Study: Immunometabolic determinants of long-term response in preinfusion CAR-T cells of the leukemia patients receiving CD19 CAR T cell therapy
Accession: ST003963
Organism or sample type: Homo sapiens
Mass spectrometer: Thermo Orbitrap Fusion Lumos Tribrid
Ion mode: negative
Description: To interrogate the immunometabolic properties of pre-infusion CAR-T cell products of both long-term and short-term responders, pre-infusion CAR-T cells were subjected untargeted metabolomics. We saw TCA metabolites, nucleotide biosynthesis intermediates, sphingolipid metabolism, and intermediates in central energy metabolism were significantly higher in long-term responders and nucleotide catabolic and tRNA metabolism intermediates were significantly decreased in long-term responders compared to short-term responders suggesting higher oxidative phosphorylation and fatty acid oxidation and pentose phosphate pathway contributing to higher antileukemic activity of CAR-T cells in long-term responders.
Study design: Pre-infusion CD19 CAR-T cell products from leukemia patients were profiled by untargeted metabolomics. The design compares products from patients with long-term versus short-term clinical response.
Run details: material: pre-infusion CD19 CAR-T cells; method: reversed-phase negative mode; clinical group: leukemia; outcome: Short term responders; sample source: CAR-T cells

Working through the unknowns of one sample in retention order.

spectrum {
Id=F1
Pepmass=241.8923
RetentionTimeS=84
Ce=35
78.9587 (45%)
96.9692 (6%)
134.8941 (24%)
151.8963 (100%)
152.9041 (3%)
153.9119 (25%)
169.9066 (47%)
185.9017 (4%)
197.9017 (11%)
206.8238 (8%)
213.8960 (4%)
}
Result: Likely inorganic or metal-containing ion.

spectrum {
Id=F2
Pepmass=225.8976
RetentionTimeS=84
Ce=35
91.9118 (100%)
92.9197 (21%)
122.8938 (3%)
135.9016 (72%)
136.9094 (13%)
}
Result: Likely inorganic or metal-containing ion.

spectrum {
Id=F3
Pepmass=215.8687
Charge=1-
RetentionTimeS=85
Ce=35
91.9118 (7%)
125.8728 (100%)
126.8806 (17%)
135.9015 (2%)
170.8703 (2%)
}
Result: Likely inorganic or metal-containing ion.

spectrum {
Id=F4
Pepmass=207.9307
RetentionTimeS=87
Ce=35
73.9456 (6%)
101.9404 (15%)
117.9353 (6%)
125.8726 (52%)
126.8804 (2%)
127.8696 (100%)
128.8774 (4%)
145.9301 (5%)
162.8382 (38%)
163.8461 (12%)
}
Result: Likely inorganic or metal-containing ion. The spectrum may be mixed.

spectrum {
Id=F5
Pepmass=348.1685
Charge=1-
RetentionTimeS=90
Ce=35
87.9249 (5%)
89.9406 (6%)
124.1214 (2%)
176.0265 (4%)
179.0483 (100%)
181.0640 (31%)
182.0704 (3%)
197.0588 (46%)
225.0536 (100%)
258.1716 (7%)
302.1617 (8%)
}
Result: No annotation.

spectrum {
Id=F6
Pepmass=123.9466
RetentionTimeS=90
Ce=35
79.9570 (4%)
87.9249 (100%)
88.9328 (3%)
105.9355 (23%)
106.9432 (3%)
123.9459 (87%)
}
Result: Likely inorganic or metal-containing ion.

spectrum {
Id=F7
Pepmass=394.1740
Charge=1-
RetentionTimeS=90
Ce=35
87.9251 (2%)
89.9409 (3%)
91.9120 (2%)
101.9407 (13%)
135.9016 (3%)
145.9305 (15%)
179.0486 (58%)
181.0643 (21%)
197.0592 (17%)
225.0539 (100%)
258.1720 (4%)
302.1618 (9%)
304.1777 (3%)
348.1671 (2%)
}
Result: Unassigned.

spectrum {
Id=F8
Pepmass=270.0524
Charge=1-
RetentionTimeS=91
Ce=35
59.9648 (2%)
101.9403 (4%)
103.9546 (20%)
121.0995 (3%)
124.1214 (7%)
126.9358 (2%)
127.9418 (4%)
129.9575 (2%)
145.9301 (3%)
180.0561 (100%) (C11H6N3- loss of C2H2O4)
198.0667 (6%) (C11H8N3O- loss of C2O3)
224.0458 (23%)
226.0614 (3%)
242.0564 (24%) (C12H8N3O3- loss of CO)
}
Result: Tentative composition C13H8N3O4-.

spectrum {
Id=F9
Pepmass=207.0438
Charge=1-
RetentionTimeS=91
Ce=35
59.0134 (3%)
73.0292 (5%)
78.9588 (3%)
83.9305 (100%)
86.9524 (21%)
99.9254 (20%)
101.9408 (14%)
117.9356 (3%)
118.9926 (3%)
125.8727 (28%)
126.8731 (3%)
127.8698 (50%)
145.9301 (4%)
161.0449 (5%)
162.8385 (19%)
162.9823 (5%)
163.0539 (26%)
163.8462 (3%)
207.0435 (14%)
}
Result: Likely inorganic or metal-containing ion.

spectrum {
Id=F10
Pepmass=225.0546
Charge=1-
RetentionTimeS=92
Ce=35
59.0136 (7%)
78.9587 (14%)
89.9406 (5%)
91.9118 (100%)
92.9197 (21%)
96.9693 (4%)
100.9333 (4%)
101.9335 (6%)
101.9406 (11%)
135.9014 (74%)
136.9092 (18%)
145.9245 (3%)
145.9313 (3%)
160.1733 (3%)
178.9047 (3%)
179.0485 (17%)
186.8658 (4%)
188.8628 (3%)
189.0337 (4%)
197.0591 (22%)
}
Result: Precursor loses CO to 197.0591, CH2O2 to 179.0485.

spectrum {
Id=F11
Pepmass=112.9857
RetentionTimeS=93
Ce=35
68.9954 (100%) (CF3- loss of CO2)
112.9851 (3%) (precursor)
}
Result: [M-H]- of C2HF3O2, probably Trifluoroacetic acid, O=C(O)C(F)(F)F. Likely class: Carboxylic acids and derivatives. A better scan would help confirm this.
Chance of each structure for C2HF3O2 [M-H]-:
  Trifluoroacetic acid, O=C(O)C(F)(F)F: 77%
  other: 23%

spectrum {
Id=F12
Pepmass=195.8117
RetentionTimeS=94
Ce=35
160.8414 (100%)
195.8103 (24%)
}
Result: Likely inorganic or metal-containing ion.

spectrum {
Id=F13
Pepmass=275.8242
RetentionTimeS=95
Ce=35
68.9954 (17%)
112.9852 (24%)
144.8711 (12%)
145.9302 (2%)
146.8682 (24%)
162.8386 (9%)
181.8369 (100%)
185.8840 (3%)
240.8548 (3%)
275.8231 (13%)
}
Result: Likely inorganic or metal-containing ion.

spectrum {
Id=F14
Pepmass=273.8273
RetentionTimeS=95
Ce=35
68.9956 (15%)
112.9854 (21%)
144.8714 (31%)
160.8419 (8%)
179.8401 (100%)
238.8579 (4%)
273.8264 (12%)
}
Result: Likely inorganic or metal-containing ion.

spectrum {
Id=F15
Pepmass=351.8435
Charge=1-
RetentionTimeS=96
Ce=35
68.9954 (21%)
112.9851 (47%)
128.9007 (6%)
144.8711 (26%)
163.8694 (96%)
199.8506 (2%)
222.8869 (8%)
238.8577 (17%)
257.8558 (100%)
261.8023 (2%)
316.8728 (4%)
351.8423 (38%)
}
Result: Likely inorganic or metal-containing ion.
